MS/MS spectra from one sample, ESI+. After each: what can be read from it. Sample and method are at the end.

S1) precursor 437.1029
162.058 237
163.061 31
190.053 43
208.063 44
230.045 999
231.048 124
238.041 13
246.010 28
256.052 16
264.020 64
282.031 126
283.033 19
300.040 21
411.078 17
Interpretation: Best ion formula, uncertain: C20H18N2NaO8+. Eluted at 172 s.
Peak assignments: 208.063 C10H10NO4+

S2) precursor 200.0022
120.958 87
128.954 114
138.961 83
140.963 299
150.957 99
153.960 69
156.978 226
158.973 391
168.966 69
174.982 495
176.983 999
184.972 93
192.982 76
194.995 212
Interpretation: Reads as inorganic or metal-containing ion. Eluted at 7 s.

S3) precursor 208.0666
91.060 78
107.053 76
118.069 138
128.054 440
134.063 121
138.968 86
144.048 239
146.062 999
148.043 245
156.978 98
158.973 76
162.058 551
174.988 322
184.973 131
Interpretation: Best ion formula, uncertain: C7H14NO4S+. A better scan would help confirm this. Eluted at 103 s.

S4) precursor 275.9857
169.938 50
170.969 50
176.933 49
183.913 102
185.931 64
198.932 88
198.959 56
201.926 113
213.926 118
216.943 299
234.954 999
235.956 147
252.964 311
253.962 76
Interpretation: Reads as inorganic or metal-containing ion. Eluted at 8 s.

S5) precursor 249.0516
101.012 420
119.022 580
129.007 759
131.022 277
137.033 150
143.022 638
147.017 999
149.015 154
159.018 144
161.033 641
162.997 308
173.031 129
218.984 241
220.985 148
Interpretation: Likely calcium adduct ion: CaC11H14N2Cl+. Eluted at 21 s.

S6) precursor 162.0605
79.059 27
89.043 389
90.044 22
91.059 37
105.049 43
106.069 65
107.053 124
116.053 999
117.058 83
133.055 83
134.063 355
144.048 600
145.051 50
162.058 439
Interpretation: Ranked ion formulas (unconfirmed): C6H12NO2S+, score 0.73. Top candidate: [M+H]+ of C6H11NO2S. If C6H12NO2S+: fragments: 144.048 C6H10NOS+, 134.063 C5H12NOS+, 116.053 C5H10NS+, 107.053 C4H11OS+, 106.069 C4H12NS+, 89.043 C4H9S+. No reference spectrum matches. Eluted at 171 s.

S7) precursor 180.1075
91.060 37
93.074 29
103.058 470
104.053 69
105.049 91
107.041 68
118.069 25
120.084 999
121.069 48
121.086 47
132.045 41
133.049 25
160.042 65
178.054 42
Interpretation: Ranked ion formulas (unconfirmed): C7H18NO2S+, score 0.24. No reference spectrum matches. Eluted at 169 s.

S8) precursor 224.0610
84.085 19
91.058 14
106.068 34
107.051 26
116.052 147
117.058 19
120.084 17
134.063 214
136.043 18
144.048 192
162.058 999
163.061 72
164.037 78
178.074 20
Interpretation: Formula: undetermined. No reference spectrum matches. Eluted at 55 s.

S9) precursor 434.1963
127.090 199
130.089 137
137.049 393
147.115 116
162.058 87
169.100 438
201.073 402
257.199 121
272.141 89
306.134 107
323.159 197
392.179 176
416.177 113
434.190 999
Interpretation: Precursor loses C6H10O5 to 272.141. Formula: undetermined. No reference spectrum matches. Eluted at 52 s.

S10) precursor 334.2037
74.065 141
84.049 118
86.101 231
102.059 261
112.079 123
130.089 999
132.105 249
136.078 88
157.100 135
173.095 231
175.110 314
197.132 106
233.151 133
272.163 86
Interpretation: Best ion formula, uncertain: C16H32NO4S+. The call may need more than this one scan. Some main peaks are unassigned, so the spectrum may be mixed. Eluted at 162 s.

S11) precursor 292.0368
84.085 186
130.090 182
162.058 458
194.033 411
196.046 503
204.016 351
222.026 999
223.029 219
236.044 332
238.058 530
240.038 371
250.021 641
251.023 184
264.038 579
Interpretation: Reads as metal adduct ion. Eluted at 36 s.

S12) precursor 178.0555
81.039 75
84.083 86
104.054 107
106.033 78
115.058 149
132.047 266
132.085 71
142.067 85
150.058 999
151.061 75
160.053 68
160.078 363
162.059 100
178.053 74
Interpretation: [M+H]+ of C6H11NO3S; best candidate, uncertain: N-formyl-l-methionine, CSCCC(NC=O)C(=O)O. Eluted at 52 s.
Peak assignments: 178.053 C6H12NO3S+ precursor | 150.058 C5H12NO2S+ | 132.047 C5H10NOS+ | 106.033 C3H8NOS+ | 104.054 C4H10NS+
Structure candidates for C6H11NO3S [M+H]+, most likely first: N-formyl-l-methionine, CSCCC(NC=O)C(=O)O, p=0.60 | something else, p=0.40

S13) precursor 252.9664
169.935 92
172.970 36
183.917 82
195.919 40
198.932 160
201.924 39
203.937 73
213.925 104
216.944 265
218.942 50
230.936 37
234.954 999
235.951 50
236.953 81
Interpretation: Reads as inorganic or metal-containing ion. Eluted at 13 s.

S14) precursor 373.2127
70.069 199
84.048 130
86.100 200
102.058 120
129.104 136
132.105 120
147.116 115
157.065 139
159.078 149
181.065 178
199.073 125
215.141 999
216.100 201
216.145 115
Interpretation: Low-mass fragments fit 129.104 C6H13N2O+. Formula: undetermined. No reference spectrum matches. Eluted at 150 s.

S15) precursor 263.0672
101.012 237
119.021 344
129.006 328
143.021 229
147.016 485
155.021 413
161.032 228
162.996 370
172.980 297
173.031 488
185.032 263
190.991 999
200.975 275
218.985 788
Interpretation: Formula: undetermined. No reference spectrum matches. Eluted at 23 s.

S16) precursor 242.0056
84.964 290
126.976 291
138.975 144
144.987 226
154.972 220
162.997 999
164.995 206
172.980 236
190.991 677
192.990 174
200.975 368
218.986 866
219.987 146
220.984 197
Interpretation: Reads as inorganic or metal-containing ion. Eluted at 20 s.

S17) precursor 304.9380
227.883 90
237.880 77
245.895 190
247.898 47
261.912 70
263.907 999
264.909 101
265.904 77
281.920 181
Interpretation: Reads as inorganic or metal-containing ion. Eluted at 6 s.

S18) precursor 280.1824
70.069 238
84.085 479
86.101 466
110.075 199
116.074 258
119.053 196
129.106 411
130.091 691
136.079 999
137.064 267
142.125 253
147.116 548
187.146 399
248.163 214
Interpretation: Formula: undetermined. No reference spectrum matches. Eluted at 155 s.

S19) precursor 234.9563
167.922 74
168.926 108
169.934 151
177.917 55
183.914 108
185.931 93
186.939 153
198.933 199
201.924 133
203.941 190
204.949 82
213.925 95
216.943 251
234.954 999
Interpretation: Reads as inorganic or metal-containing ion. Eluted at 3 s.

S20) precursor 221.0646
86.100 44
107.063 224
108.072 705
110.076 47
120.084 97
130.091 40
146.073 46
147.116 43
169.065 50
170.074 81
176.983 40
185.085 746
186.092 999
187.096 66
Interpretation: Best ion formula, uncertain: C9H15Cl2N2+. Eluted at 149 s.
Peak assignments: 185.085 C9H14ClN2+ | 170.074 C9H13ClN+ | 146.073 C7H13ClN+ | 107.063 C5H12Cl+

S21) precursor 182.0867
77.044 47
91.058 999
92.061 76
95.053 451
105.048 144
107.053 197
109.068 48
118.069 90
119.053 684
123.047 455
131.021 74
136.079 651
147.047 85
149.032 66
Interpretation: Ranked ion formulas (unconfirmed): C6H16NO3S+, score 0.47. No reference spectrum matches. Eluted at 27 s.

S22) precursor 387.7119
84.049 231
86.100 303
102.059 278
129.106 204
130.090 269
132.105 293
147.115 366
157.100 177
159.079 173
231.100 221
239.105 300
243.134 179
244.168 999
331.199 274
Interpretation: Formula: undetermined. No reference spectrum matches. Eluted at 164 s.

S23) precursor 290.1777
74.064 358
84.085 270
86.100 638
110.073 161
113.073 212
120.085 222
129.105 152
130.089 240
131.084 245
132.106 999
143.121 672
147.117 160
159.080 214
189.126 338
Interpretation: Low-mass fragments fit 113.073 C5H9N2O+. Formula: undetermined. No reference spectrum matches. Eluted at 159 s.

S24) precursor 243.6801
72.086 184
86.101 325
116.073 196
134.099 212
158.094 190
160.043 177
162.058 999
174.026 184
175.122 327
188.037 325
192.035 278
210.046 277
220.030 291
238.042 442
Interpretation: Formula: undetermined. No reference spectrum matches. Eluted at 169 s.

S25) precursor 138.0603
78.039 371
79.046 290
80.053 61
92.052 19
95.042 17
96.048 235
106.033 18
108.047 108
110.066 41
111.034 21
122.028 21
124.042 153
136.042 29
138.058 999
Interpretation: Precursor loses CO to 110.066, C2H4O2 to 78.039. Formula: undetermined. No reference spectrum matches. Eluted at 157 s.

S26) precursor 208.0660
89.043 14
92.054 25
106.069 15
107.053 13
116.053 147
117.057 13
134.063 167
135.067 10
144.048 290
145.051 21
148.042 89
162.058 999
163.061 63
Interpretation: Likely formula C7H13NO4S ([M+H]+, ion C7H14NO4S+). Class: Carboxylic acids and derivatives. Eluted at 171 s.
Peak assignments: 162.058 C6H12NO2S+ | 148.042 C5H10NO2S+ | 144.048 C6H10NOS+ | 134.063 C5H12NOS+ | 116.053 C5H10NS+

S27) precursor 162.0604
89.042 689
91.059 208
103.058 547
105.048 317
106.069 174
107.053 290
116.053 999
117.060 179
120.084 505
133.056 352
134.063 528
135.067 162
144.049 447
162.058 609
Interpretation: Likely formula C6H11NO2S ([M+H]+, ion C6H12NO2S+). Eluted at 50 s.
Peak assignments: 162.058 C6H12NO2S+ precursor | 144.049 C6H10NOS+ | 134.063 C5H12NOS+ | 116.053 C5H10NS+ | 107.053 C4H11OS+ | 106.069 C4H12NS+ | 103.058 C5H11S+ | 91.059 C4H11S+ | 89.042 C4H9S+

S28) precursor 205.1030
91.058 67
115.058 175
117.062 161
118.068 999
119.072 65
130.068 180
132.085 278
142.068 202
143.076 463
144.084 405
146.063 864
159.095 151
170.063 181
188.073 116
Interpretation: Ranked ion formulas (unconfirmed): C8H17N2O2S+, score 0.61. Top candidate: [M+H]+ of C8H16N2O2S. If C8H17N2O2S+: main product ions: 170.063 C8H12NOS+, 159.095 C7H15N2S+, 146.063 C6H12NOS+, 144.084 C7H14NS+, 142.068 C7H12NS+, 132.085 C6H14NS+, 130.068 C6H12NS+, 118.068 C5H12NS+, 115.058 C6H11S+, 91.058 C4H11S+. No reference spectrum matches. Eluted at 129 s.

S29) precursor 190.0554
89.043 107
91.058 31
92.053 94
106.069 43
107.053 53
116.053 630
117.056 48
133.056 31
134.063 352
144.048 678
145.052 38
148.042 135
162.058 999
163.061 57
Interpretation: Likely formula C7H11NO3S ([M+H]+, ion C7H12NO3S+). Class: Carboxylic acids and derivatives. Eluted at 173 s.
Peak assignments: 144.048 C6H10NOS+ | 134.063 C5H12NOS+ | 116.053 C5H10NS+ | 107.053 C4H11OS+ | 106.069 C4H12NS+ | 92.053 C3H10NS+ | 89.043 C4H9S+
Structure candidates for C7H11NO3S [M+H]+, most likely first: CC(NC1CCSC1=O)C(=O)O, p=0.13 | something else, p=0.87

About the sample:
Organism: Mus musculus
Mass spectrometer: impact
This injection: material: feces; latitude and longitude as deposited: 32.84 N, 117.26 W; health: healthy; method: LC-MS C18 positive ESI, maXis Impact; time: day 49 post-infection; extract: 50% methanol; treatment: uninfected control; infection phase: post
Keywords: Chagas, fecal, Trypanosoma cruzi
MassIVE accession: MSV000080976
